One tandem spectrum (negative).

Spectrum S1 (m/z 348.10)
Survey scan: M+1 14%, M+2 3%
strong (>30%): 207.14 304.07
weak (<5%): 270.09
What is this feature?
Ion formula probably C16H18N3O4S-. A better scan would help confirm this. It comes off at 36.6 min. Energy setting: 35.

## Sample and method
Listed for the study as a whole: Jatropha curcas, blank sample
Instrument: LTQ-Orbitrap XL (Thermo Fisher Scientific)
Sample metadata: isolate: KDRI2022_SE15_JC0001; dev stage: stage 1 (female flower-buds); organism: Jatropha curcas
Project: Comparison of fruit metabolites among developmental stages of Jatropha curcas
